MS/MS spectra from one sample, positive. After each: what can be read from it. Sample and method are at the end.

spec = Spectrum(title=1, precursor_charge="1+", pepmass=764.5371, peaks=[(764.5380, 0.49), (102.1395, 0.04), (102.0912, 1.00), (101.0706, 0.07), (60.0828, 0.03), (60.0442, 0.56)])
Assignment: Low-mass fragments fit 101.0706 C4H9N2O+, 60.0442 C2H6NO+. Elutes at 8.6 min.

spec = Spectrum(title=2, precursor_charge="1+", pepmass=429.3180, peaks=[(429.3130, 0.27, "C22H46NaO6+ (precursor)"), (261.1474, 0.19), (261.1296, 0.81, "C10H22NaO6+"), (137.0942, 1.00, "C7H14NaO+"), (43.9258, 0.21)])
Assignment: Ion formula probably C22H46NaO6+. A better scan would help confirm this. Elutes at 7.9 min.

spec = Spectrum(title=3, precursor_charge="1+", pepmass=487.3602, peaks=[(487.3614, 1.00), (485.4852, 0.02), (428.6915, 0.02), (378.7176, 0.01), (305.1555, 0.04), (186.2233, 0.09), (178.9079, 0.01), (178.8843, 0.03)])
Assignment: Ion formula probably C25H52NaO7+. A better scan would help confirm this. Elutes at 8.2 min.

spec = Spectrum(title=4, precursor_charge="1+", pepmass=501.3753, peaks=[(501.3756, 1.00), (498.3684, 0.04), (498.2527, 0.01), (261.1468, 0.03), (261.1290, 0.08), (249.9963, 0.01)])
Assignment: Ion formula probably C26H54NaO7+. A better scan would help confirm this. Elutes at 8.0 min.

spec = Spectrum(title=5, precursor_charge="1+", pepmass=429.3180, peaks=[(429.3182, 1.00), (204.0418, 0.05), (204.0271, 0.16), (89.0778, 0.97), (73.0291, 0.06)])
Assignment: Ion formula probably C22H46NaO6+. A better scan would help confirm this. Elutes at 8.6 min.

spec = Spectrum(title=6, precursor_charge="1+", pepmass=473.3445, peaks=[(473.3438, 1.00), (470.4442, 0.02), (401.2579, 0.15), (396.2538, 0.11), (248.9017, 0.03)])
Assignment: Ion formula probably C24H50NaO7+. A better scan would help confirm this. Elutes at 8.4 min.

spec = Spectrum(title=7, precursor_charge="1+", pepmass=443.3340, peaks=[(443.3339, 1.00, "C23H48NaO6+ (precursor)"), (334.1227, 0.08), (334.0848, 0.02), (230.0517, 0.04), (153.9371, 0.02), (81.1168, 0.05), (81.0942, 0.06), (81.0701, 0.45, "C6H9+")])
Assignment: Ion formula probably C23H48NaO6+. A better scan would help confirm this. Elutes at 8.0 min.

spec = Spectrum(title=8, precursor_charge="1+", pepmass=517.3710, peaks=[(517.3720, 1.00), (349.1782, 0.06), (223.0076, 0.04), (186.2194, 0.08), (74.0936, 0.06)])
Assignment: Ion formula probably C26H54NaO8+. A better scan would help confirm this. Elutes at 8.5 min.

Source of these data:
Sample origin: Thapsia garganica
Preparation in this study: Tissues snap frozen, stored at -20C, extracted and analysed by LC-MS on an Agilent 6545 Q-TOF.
Study: Thapsia Chemical Defense
Keywords: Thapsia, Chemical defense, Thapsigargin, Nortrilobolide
